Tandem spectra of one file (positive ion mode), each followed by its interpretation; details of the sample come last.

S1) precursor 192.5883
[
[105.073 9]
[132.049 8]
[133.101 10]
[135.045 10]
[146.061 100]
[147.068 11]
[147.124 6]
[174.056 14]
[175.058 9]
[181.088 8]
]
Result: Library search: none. Formula: undetermined. Retention time: 132 s.

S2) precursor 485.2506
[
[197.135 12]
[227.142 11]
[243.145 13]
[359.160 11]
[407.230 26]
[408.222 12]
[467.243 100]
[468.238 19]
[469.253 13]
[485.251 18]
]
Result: Tentative composition C28H37O7+. A better scan would help confirm this. (p = 0.73). Retention time: 230 s.
Peak formulas, by exact mass: 485.251: C28H37O7+ precursor | 467.243: C28H35O6+ (H2O lost) | 227.142: C16H19O+

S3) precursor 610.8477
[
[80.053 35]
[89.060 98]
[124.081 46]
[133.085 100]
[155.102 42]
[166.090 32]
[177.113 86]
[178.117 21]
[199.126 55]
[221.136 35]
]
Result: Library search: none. Formula: undetermined. Small ions: 89.060 C4H9O2+. Commonly read as 89.060 (polyethylene glycol unit), though other structures fit. Retention time: 242 s.

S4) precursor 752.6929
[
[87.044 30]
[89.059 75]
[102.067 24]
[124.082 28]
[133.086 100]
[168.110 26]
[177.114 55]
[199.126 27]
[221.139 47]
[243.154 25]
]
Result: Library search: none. Formula: undetermined. Small ions: 89.059 C4H9O2+, 87.044 C4H7O2+. Commonly read as 89.059 (polyethylene glycol unit), though other structures fit. Retention time: 251 s.

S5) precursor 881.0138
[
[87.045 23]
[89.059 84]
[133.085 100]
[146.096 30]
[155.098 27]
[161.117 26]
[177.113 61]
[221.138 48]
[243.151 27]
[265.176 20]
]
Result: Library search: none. Formula: undetermined. Small ions: 89.059 C4H9O2+, 87.045 C4H7O2+. Commonly read as 89.059 (polyethylene glycol unit), though other structures fit. Retention time: 258 s.

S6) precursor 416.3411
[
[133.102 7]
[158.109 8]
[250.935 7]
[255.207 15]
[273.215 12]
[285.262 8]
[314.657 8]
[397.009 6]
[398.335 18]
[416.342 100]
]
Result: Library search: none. Formula: undetermined. Small ions: 133.102 C10H13+. Retention time: 264 s.

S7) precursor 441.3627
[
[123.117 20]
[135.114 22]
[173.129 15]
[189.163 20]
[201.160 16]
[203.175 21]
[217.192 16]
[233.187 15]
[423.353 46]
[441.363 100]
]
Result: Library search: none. Formula: undetermined. Precursor loses H2O to 423.353. Small ions: 123.117 C9H15+. Retention time: 278 s.

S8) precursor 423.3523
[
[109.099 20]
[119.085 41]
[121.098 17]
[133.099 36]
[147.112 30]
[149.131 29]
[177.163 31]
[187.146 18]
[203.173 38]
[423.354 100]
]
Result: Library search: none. Formula: undetermined. Small ions: 147.112 C6H15N2O2+. Retention time: 279 s.

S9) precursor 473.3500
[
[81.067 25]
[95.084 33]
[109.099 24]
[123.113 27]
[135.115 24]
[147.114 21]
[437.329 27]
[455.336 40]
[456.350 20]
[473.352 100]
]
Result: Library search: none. Formula: undetermined. Precursor loses 2 H2O to 437.329. Retention time: 280 s.

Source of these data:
Organism: Homo sapiens
Acquired on: impact
Study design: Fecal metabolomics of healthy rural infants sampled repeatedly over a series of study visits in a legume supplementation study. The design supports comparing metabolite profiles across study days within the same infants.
Sample metadata: method: C18 reverse phase, ESI positive, Maxis Impact HD; extract: ethanol-water (9:1); clinical group: healthy; time: day 18; material: feces
Study: Malawi Legume Study
Repository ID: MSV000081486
